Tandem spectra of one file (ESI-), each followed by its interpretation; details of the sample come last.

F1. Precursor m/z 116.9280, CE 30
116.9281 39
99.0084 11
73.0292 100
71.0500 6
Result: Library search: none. No confident formula. The spectrum may be mixed. Observed at 1.2 min.

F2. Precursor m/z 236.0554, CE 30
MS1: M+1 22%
236.0554 100 C11H10NO5- (precursor)
204.0662 16
192.0659 71 C10H10NO3- (CO2 lost)
174.0552 15 C10H8NO2- (CH2O3 lost)
164.0711 94 C9H10NO2- (C2O3 lost)
153.0189 34 C7H5O4- (C4H5NO lost)
150.0317 67 C8H6O3-•
149.0630 13
147.0445 23 C9H7O2- (C2H3NO3 lost)
144.0444 22 C9H6NO- (C2H4O4 lost)
131.0373 18 C8H5NO-•
130.0659 15 C9H8N-
124.0162 16 C6H4O3-•
117.0191 13 C4H5O4-
109.0293 13 C6H5O2-
96.9596 27
72.9928 42 C2HO3-
59.0136 49 C2H3O2-
Result: Ion formula probably C11H10NO5-. The call may need more than this one scan. Observed at 1.2 min.

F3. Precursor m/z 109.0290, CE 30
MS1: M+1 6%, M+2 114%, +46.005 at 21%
109.0291 100 C6H5O2- (precursor)
81.0342 2 C5H5O- (CO lost)
67.0187 1 C4H3O- (C2H2O lost)
66.0347 3
65.0395 3 C5H5- (CO2 lost)
41.9985 1
41.0032 1 C2HO- (C4H4O lost)
Result: Ion formula C6H5O2-; adduct and structure open. Likely class: Phenols. Observed at 1.2 min.

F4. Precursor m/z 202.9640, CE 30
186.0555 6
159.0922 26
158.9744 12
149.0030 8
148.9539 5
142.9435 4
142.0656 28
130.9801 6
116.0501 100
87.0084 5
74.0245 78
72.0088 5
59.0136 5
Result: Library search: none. No confident formula. The spectrum may be mixed. Observed at 1.3 min.

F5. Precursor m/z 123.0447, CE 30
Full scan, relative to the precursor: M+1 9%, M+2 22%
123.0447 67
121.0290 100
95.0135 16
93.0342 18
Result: Likely formula C7H8O2 ([M-H]-, ion C7H7O2-). Observed at 2.2 min.

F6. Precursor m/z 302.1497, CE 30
302.1498 63 C16H20N3O3- (precursor)
258.1602 9 C15H20N3O- (CO2 lost)
220.1004 36 C15H12N2-•
203.0817 5 C11H11N2O2- (C5H9NO lost)
173.0924 43 C7H13N2O3-
140.0710 6 C7H10NO2-
133.0687 100
129.1029 13 C6H13N2O-
116.0502 4 C8H6N-
115.0872 15 C5H11N2O-
74.0245 6 C2H4NO2-
59.0136 4 C2H3O2-
Result: Ion formula C16H20N3O3-; adduct and structure open. Likely class: Carboxylic acids and derivatives. The spectrum may be mixed. Observed at 2.2 min.

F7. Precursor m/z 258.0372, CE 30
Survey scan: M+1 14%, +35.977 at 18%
258.0370 8 C11H9NNaO5- (precursor)
215.0817 100
171.0921 70
169.0765 7
142.0657 12
116.0501 36 C8H6N-
112.0012 17 C2H3NNaO3-
92.0502 35 C6H6N-
91.0549 33 C7H7-
86.0244 56 C3H4NO2-
72.0088 16 C2H2NO2-
Result: Ion formula C11H9NNaO5-; adduct and structure open. This ion alone may not settle the call. Observed at 2.2 min.

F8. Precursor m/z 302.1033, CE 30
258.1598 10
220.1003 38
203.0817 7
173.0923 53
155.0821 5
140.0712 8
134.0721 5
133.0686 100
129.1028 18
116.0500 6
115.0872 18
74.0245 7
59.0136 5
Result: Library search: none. No confident formula. Fragments with one fitting formula: 173.0923 C7H13N2O3-, 155.0821 C7H11N2O2-, 140.0712 C7H10NO2-, 129.1028 C6H13N2O-, 116.0500 C8H6N-, 115.0872 C5H11N2O-, 74.0245 C2H4NO2-, 59.0136 C2H3O2-. The spectrum may be mixed. Observed at 2.2 min.

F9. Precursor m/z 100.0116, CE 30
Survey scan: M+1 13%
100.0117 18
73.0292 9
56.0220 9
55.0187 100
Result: Likely formula C4H4O3 ([M-H]-, ion C4H3O3-). What was isolated is the M+1 isotope of that ion. Observed at 2.3 min.

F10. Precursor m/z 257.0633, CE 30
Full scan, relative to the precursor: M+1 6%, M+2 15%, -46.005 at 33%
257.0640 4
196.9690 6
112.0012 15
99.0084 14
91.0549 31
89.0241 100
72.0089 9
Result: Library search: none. No confident formula. Fragments with one fitting formula: 99.0084 C4H3O3-, 91.0549 C7H7-, 89.0241 C3H5O3-. Possible markers: 89.0241 (lactate). Observed at 2.3 min.

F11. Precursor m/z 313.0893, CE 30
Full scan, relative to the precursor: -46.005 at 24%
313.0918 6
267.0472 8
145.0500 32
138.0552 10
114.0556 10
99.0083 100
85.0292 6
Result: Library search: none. No confident formula. Fragments with one fitting formula: 145.0500 C6H9O4-, 138.0552 C7H8NO2-, 99.0083 C4H3O3-, 85.0292 C4H5O2-. Observed at 2.4 min.

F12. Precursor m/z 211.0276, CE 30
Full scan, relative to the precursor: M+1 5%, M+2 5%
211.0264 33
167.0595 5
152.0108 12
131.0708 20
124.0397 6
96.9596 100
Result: Reads as inorganic or metal-containing ion. Observed at 2.4 min.

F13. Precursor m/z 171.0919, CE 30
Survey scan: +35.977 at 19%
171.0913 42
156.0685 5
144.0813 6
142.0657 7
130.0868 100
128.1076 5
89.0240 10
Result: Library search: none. No confident formula. Fragments with one fitting formula: 144.0813 C10H10N-, 142.0657 C10H8N-. Observed at 2.5 min.

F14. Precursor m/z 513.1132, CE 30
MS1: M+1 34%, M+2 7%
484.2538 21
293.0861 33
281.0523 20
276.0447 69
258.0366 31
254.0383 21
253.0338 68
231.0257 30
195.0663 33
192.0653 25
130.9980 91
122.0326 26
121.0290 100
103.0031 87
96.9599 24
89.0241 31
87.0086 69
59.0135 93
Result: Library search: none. No confident formula. Fragments with one fitting formula: 103.0031 C3H3O4-, 89.0241 C3H5O3-, 87.0086 C3H3O3-, 59.0135 C2H3O2-. Possible markers: 89.0241 (lactate). Observed at 2.5 min.

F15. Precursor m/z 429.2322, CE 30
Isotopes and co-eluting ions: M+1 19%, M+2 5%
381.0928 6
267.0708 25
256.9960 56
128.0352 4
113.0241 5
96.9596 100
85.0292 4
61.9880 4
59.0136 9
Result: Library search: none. No confident formula. Fragments with one fitting formula: 113.0241 C5H5O3-, 59.0136 C2H3O2-. Observed at 2.5 min.

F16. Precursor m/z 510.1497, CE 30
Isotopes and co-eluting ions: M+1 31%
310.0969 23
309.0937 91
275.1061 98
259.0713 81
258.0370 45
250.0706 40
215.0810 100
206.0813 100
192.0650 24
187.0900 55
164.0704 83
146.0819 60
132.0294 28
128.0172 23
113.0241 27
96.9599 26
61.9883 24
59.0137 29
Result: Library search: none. No confident formula. Fragments with one fitting formula: 146.0819 C6H12NO3-, 113.0241 C5H5O3-, 59.0137 C2H3O2-. Possible markers: 113.0241 (hexuronic acid or hexose fragment). Observed at 2.6 min.

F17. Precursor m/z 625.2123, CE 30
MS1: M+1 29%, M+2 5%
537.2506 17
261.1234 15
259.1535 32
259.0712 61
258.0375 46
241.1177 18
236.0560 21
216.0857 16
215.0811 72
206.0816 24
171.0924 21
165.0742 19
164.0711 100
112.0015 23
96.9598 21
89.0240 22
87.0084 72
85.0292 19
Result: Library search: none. No confident formula. Fragments with one fitting formula: 171.0924 C11H11N2-, 89.0240 C3H5O3-, 87.0084 C3H3O3-, 85.0292 C4H5O2-. Possible markers: 89.0240 (lactate). Observed at 2.6 min.

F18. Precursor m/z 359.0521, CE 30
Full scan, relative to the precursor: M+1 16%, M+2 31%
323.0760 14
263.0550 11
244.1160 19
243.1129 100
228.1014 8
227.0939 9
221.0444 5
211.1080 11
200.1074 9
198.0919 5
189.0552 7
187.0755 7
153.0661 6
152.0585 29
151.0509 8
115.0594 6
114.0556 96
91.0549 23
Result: Ion formula C15H16ClO8-; adduct and structure open. This ion alone may not settle the call. Much of the strong signal is not assigned to this ion. Observed at 2.6 min.

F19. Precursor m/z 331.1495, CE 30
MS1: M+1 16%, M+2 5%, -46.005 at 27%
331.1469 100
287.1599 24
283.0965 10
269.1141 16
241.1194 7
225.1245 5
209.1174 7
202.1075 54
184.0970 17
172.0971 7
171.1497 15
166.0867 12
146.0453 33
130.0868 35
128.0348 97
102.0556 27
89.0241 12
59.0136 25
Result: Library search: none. Formula candidates: C14H23N2O7- 0.70. Under C14H23N2O7-: main product ions: 287.1599 C13H23N2O5-, 269.1141 C12H17N2O5-, 209.1174 C12H17O3-, 202.1075 C9H16NO4-, 184.0970 C9H14NO3-, 172.0971 C8H14NO3-, 171.1497 C9H19N2O-, 166.0867 C9H12NO2-, 146.0453 C5H8NO4-, 130.0868 C6H12NO2-, 128.0348 C5H6NO3-, 102.0556 C4H8NO2-, 89.0241 C3H5O3-, 59.0136 C2H3O2-. Neutral losses: CO2 to 287.1599, C5H7NO3 to 202.1075. Observed at 2.7 min.

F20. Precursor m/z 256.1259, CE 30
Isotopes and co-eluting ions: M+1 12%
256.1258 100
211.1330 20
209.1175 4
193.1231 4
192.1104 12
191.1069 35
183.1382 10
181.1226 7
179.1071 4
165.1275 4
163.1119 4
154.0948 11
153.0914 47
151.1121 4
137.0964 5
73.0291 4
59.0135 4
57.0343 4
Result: Ion formula C13H19O5-; adduct and structure open. What was isolated is the M+1 isotope of that ion. Observed at 2.7 min.

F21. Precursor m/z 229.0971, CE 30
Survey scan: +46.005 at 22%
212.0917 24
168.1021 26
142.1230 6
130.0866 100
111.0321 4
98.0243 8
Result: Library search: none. No confident formula. Fragments with one fitting formula: 98.0243 C4H4NO2-. Observed at 2.7 min.

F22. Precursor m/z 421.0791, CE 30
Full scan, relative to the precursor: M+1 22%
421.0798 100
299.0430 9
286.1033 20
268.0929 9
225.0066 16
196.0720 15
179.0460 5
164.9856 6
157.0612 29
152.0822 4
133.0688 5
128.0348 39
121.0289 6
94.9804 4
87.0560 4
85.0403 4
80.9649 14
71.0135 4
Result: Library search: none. No confident formula. Fragments with one fitting formula: 157.0612 C6H9N2O3-, 152.0822 C7H10N3O-, 128.0348 C5H6NO3-, 87.0560 C3H7N2O-, 85.0403 C3H5N2O-, 71.0135 C3H3O2-. Observed at 2.7 min.

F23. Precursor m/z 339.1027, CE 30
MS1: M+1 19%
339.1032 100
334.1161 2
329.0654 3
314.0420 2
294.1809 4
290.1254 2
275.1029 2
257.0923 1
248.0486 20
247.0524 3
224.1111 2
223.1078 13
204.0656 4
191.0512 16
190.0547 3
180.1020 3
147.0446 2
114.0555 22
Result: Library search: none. No confident formula. Fragments with one fitting formula: 114.0555 C5H8NO2-. Observed at 2.8 min.

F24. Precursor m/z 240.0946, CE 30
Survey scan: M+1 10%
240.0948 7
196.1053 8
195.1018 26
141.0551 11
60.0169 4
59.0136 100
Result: Likely formula C12H16O5 ([M-H]-, ion C12H15O5-). What was isolated is the M+1 isotope of that ion. Observed at 2.8 min.

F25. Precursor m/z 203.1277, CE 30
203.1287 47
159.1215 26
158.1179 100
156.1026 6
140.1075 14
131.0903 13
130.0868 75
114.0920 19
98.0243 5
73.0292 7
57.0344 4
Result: Ion formula probably C10H19O4-. The spectrum may be mixed. Observed at 2.8 min.

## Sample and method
Organism or sample type: Medicago sativa (alfalfa silage)
Mass spectrometer: Thermo Orbitrap Exploris 120
Treatment: no inoculation (water spray control)
Material: alfalfa silage
Method: negative mode
This injection: sample source: CK Silage; factor: No inoculation; chromatography: Reversed phase; Phenomenex Kinetex HILIC (50 x 2.1 mm, 2.6 μm)
Data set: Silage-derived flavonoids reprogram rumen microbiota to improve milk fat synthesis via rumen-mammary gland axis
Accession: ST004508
